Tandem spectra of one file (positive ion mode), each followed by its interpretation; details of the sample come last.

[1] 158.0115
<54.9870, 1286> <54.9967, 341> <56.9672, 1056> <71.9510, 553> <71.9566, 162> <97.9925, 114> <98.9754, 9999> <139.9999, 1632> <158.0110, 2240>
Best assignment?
Likely inorganic or metal-containing ion. (p = 0.80). Eluted at 0.1 min.

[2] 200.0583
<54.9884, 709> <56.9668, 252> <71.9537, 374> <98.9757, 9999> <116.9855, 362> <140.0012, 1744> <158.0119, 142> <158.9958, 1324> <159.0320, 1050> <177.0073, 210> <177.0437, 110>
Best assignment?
Probably not a sample metabolite as such: calcium adduct ion, CaC7H14NO3+. (p = 0.58). Eluted at 0.1 min.

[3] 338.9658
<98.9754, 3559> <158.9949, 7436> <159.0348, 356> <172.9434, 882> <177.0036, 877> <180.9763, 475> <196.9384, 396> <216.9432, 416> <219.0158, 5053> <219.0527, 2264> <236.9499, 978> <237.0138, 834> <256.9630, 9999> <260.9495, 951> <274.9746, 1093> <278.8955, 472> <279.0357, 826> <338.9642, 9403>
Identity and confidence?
Likely inorganic or metal-containing ion. (p = 0.80). Eluted at 0.1 min.

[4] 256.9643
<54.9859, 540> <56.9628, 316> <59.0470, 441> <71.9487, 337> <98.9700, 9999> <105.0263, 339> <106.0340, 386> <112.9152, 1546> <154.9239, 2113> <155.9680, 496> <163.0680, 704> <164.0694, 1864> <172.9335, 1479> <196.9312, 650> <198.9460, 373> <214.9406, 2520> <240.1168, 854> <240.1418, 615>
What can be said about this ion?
Likely inorganic or metal-containing ion. (p = 0.80). Eluted at 0.2 min.

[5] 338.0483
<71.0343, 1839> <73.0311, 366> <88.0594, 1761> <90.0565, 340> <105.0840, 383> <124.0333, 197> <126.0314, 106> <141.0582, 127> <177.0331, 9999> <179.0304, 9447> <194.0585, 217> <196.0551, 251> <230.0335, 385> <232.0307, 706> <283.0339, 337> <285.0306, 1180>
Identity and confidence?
No annotation. Eluted at 0.3 min.

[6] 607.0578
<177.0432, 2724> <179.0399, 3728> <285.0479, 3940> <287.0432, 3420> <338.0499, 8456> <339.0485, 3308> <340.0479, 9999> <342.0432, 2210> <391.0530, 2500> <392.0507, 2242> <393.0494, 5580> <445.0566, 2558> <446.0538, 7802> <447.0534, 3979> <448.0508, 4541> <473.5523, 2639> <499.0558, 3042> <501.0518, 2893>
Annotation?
Likely inorganic or metal-containing ion. This scan alone may not settle the call. (p = 0.77). Eluted at 0.3 min.

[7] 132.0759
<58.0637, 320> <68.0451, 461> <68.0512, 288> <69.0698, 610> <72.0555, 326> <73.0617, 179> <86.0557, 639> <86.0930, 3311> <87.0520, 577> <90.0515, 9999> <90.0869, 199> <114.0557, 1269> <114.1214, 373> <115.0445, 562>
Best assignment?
Unassigned. Eluted at 0.4 min.

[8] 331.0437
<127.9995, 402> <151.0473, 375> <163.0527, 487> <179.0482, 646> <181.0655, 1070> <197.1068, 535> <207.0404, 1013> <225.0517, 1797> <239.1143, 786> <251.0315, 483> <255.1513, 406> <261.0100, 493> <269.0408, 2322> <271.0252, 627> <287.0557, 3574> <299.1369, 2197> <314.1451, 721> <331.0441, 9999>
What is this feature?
Best ion formula, uncertain: C16H11O8+. Eluted at 0.4 min.

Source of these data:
Method: positive mode
Run type: pooled QC
Study: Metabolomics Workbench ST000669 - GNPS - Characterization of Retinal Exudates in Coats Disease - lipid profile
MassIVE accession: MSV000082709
